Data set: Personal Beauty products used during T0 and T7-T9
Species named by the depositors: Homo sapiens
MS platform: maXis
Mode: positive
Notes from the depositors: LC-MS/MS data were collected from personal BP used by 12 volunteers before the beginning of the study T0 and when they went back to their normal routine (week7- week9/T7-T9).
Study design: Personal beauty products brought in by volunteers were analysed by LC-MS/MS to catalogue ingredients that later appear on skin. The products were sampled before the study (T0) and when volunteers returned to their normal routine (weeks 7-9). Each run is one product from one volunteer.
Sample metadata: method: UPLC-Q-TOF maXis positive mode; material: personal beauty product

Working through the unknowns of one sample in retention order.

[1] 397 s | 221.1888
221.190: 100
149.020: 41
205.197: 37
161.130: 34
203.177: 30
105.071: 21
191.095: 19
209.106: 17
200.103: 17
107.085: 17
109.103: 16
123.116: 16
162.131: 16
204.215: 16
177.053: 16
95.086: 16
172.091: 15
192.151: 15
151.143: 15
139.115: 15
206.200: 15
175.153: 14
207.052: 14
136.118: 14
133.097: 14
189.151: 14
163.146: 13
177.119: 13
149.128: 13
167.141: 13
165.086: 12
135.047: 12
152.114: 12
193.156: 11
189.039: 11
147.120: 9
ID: Composition C15H25O+; not identified further. This scan alone may not settle the call. Much of the strong signal is not assigned to this ion.

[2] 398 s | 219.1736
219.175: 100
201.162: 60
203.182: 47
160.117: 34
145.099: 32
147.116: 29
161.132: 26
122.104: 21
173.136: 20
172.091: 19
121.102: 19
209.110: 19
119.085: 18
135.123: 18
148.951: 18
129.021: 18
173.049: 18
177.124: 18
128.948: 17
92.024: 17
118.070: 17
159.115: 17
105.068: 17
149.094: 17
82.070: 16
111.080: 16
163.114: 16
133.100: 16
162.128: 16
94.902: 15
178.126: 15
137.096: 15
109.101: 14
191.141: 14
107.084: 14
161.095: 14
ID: Ion C15H23O+, likely [M+H]+ of C15H22O; structure open. Much of the strong signal is not assigned to this ion.

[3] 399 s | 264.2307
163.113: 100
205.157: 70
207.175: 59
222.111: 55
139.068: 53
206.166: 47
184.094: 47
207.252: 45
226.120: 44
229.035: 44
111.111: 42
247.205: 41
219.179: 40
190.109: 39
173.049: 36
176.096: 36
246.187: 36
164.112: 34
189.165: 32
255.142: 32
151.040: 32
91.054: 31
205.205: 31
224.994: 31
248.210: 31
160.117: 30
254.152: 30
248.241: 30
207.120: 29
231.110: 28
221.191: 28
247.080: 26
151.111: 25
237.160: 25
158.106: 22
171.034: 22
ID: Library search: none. Tentative formulas, best first: C17H30NO+ (score 0.49, explains 33%). Neutral losses: NH3 to 247.205, C3H9N to 205.157. Low-mass fragments fit 91.054 C7H7+.

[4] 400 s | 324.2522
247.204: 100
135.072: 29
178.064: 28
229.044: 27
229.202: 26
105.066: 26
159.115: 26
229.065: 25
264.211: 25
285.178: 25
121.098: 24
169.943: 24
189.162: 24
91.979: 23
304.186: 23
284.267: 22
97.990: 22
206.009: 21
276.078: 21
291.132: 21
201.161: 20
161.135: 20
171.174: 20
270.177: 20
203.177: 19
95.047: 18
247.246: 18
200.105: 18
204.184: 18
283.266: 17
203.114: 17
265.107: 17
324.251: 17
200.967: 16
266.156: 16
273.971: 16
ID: Ion formula probably C19H34NO3+. Much of the strong signal is not assigned to this ion.

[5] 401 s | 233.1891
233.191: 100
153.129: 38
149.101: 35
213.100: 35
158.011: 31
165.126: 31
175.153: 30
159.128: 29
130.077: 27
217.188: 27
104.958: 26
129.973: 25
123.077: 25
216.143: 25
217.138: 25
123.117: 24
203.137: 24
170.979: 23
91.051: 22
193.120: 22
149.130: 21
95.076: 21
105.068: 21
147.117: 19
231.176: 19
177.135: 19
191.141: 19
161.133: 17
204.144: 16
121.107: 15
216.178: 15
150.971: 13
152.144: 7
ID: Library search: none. No confident formula. Neutral losses: C3H6 to 191.141, C5H8 to 165.126. Low-mass fragments fit 161.133 C12H17+, 153.129 C10H17O+, 147.117 C11H15+, 123.117 C9H15+.

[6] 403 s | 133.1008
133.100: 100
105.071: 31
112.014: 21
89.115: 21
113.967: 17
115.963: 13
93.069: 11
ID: Ion formula probably C10H13+.

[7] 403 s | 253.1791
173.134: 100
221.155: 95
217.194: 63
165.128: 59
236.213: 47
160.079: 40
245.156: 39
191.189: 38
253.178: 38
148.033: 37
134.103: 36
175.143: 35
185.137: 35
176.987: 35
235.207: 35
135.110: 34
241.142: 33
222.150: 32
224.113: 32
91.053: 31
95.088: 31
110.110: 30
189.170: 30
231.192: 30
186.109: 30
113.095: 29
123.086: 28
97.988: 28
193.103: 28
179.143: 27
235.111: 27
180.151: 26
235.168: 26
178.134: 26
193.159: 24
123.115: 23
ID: Ion formula probably C15H25O3+. Much of the strong signal is not assigned to this ion.

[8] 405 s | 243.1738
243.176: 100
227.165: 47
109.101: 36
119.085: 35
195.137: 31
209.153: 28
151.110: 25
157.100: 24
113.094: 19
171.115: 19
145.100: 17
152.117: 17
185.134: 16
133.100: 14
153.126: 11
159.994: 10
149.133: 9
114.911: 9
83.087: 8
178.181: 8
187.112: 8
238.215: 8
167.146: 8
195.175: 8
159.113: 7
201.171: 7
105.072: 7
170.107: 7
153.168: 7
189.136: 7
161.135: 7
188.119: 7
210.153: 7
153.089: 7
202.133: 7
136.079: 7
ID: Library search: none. No confident formula. Neutral losses: C4H8 to 187.112. Low-mass fragments fit 149.133 C11H17+.

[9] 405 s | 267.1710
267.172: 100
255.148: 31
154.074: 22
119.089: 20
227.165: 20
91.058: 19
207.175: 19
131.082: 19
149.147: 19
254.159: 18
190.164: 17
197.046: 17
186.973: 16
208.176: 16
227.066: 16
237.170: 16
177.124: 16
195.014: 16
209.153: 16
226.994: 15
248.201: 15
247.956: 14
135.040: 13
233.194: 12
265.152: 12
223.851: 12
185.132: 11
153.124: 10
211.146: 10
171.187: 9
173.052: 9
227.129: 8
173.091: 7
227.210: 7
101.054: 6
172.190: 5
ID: Ion formula probably C17H24NaO+. Another ion of the same compound would help confirm this. Much of the strong signal is not assigned to this ion.

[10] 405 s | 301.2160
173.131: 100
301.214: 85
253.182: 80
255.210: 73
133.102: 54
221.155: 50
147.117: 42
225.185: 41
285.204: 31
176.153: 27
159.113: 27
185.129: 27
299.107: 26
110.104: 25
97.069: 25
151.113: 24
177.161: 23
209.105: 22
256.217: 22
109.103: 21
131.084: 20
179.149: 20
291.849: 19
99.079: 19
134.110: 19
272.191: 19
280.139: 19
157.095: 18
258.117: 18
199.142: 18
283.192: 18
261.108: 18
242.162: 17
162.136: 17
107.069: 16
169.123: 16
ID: Composition C20H29O2+; not identified further. Much of the strong signal is not assigned to this ion.

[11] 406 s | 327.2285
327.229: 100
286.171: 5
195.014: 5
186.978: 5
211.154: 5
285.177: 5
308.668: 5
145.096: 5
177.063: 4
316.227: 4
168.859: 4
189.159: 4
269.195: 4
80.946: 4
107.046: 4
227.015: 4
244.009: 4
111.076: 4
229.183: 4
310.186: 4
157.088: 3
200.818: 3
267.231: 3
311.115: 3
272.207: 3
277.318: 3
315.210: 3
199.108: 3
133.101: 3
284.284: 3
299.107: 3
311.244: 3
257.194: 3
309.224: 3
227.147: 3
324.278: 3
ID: Ion formula probably C20H32NaO2+. Another ion of the same compound would help confirm this.

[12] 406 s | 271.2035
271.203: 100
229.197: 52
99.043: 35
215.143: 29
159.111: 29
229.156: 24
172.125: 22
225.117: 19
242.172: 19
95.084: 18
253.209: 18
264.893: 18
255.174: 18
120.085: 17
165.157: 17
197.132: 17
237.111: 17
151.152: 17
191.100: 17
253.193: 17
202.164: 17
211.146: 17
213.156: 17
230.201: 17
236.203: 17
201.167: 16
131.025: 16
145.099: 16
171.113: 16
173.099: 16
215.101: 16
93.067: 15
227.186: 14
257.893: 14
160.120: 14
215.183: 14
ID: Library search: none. No confident formula. Neutral losses: H2O to 253.193, C3H6 to 229.156.

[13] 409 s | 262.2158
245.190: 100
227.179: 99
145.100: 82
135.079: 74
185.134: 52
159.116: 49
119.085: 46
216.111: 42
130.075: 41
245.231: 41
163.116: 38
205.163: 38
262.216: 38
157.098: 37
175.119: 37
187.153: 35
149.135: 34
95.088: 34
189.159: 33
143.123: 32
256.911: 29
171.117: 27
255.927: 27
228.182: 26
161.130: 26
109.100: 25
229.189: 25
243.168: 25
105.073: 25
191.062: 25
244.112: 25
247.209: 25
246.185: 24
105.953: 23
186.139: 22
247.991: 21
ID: Ion formula probably C17H28NO+. Much of the strong signal is not assigned to this ion.

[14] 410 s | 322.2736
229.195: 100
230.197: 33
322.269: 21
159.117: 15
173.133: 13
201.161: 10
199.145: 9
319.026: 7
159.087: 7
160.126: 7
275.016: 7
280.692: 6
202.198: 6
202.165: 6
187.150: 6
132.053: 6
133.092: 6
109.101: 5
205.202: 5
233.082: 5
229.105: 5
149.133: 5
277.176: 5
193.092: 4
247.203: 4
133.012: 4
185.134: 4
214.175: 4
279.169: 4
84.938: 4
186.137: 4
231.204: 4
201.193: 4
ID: Ion formula probably C20H36NO2+.
Peaks: 229.195 C17H25+ (loss of C3H11NO2); 173.133 C13H17+; 159.117 C12H15+; 149.133 C11H17+; 109.101 C8H13+

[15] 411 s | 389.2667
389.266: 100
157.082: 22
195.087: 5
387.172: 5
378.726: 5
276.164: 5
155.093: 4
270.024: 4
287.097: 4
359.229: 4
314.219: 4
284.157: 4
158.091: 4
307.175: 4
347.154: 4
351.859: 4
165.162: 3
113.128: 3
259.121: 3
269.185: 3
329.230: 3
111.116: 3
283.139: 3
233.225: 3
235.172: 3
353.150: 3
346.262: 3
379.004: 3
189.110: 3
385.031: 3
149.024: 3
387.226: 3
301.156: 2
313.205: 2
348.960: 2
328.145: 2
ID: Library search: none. No confident formula. Neutral losses: HNCO to 346.262. Low-mass fragments fit 111.116 C8H15+.

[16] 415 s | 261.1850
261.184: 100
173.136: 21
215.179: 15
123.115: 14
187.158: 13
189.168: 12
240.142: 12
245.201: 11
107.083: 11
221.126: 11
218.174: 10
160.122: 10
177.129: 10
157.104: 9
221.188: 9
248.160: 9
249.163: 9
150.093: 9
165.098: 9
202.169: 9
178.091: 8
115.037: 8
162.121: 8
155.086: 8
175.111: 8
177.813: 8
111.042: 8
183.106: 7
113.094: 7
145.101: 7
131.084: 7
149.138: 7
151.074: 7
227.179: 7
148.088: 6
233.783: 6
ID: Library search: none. No confident formula. Neutral losses: CH2O2 to 215.179. Low-mass fragments fit 145.101 C11H13+.
